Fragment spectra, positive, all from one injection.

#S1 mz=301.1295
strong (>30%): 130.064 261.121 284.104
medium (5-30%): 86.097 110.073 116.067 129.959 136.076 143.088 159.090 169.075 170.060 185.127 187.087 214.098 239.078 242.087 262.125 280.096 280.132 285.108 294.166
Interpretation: Likely formula C15H16N4O3 ([M+H]+, ion C15H17N4O3+). RT 1.5 min.
Peaks: m/z 284.104 C15H14N3O3+ (NH3 lost); m/z 261.121 C14H17N2O3+ (CN2 lost); m/z 187.087 C11H11N2O+; m/z 170.060 C11H8NO+; m/z 169.075 C11H9N2+; m/z 159.090 C10H11N2+; m/z 130.064 C9H8N+; m/z 86.097 C5H12N+

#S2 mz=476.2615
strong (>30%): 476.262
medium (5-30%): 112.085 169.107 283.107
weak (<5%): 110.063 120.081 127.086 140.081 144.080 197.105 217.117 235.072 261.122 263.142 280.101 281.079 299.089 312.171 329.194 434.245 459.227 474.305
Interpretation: Low-mass fragments fit 144.080 C10H10N+. RT 1.5 min.

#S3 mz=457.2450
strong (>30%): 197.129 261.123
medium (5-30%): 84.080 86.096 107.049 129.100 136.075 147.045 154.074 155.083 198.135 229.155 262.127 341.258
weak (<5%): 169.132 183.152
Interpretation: [M+H]+ of C24H32N4O5; a weak lead is Mabetailiamide, CC(C)C1NC(=O)C2CCCN2C(=O)C(Cc2ccc(O)cc2)NC(=O)C2CCCN2C1=O or something close to it. RT 1.5 min.
Peaks: m/z 341.258 C22H33N2O+; m/z 261.123 C14H17N2O3+; m/z 229.155 C11H21N2O3+; m/z 197.129 C10H17N2O2+; m/z 169.132 C9H17N2O+; m/z 136.075 C8H10NO+; m/z 107.049 C7H7O+; m/z 86.096 C5H12N+; m/z 84.080 C5H10N+
Chance of each structure for C24H32N4O5 [M+H]+: Mabetailiamide, CC(C)C1NC(=O)C2CCCN2C(=O)C(Cc2ccc(O)cc2)NC(=O)C2CCCN2C1=O 0.56; not listed 0.44

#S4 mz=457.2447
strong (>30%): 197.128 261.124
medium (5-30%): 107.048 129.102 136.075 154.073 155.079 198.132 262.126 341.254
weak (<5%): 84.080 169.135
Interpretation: [M+H]+ of C24H32N4O5; a weak lead is Mabetailiamide, CC(C)C1NC(=O)C2CCCN2C(=O)C(Cc2ccc(O)cc2)NC(=O)C2CCCN2C1=O or something close to it. RT 1.5 min.
Peaks: m/z 261.124 C14H17N2O3+; m/z 197.128 C10H17N2O2+; m/z 136.075 C8H10NO+; m/z 129.102 C6H13N2O+; m/z 107.048 C7H7O+; m/z 84.080 C5H10N+
Chance of each structure for C24H32N4O5 [M+H]+: Mabetailiamide, CC(C)C1NC(=O)C2CCCN2C(=O)C(Cc2ccc(O)cc2)NC(=O)C2CCCN2C1=O 0.58; not listed 0.42

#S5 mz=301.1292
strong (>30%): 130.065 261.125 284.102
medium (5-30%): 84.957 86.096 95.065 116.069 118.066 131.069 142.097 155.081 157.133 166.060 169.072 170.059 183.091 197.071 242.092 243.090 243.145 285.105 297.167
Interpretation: Tentative composition C15H17N4O3+. RT 1.5 min.
Peaks: m/z 284.102 C15H14N3O3+ (NH3 lost); m/z 242.092 C13H12N3O2+ (C2H5NO lost); m/z 197.071 C12H9N2O+; m/z 183.091 C12H11N2+; m/z 170.059 C11H8NO+; m/z 166.060 C7H8N3O2+; m/z 155.081 C7H11N2O2+; m/z 142.097 C6H12N3O+; m/z 130.065 C9H8N+; m/z 86.096 C5H12N+

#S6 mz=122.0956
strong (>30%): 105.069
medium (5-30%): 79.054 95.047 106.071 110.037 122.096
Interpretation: Tentative composition C8H12N+. This scan alone may not settle the call. RT 1.6 min.
Peaks: m/z 122.096 precursor; m/z 105.069 C8H9+ (NH3 lost); m/z 79.054 C6H7+ (C2H5N lost)

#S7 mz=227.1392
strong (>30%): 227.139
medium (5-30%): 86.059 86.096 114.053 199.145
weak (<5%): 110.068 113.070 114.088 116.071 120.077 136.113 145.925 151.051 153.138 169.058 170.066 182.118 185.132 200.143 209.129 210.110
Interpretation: Likely formula C11H18N2O3 ([M+H]+, ion C11H19N2O3+). Likely class: Carboxylic acids and derivatives. This scan alone may not settle the call. RT 1.6 min.
Peaks: m/z 227.139 precursor; m/z 210.110 C11H16NO3+ (NH3 lost); m/z 153.138 C9H17N2+ (C2H2O3 lost); m/z 116.071 C5H10NO2+; m/z 114.053 C5H8NO2+; m/z 113.070 C5H9N2O+; m/z 86.096 C5H12N+; m/z 86.059 C4H8NO+
Chance of each structure for C11H18N2O3 [M+H]+: CCC(C)C1NC(=O)C2CC(O)CN2C1=O 0.07; cyclo(L-Leu-L-4-Hyp), CC(C)CC1NC(=O)C2CC(O)CN2C1=O 0.07; CCC(C)C1NC(=O)C2C(O)CCN2C1=O 0.05; CC(C)CC1NC(=O)C2C(O)CCN2C1=O 0.04; not listed 0.77

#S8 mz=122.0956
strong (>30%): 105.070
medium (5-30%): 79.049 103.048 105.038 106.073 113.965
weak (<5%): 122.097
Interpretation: Ion formula C8H12N+; adduct and structure open. This scan alone may not settle the call. RT 1.5 min.
Peaks: m/z 122.097 precursor; m/z 105.070 C8H9+ (NH3 lost)

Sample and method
Source given for the study: Homo sapiens
Instrument: maXis
Study design: Culture supernatant extracts of human microbiome project bacterial isolates were profiled by LC-MS. Isolates were grown aerobically or anaerobically in different media (BHI, RCM, TSB), with blanks and QC included.
Extract: SPE, 100% methanol elution
Material: culture supernatant
Method: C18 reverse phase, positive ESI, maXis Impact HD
Setting: anaerobic
Medium: brain heart infusion broth
Strain: Olsenella sp. F0356
Title: HMP cultures full set
Accession: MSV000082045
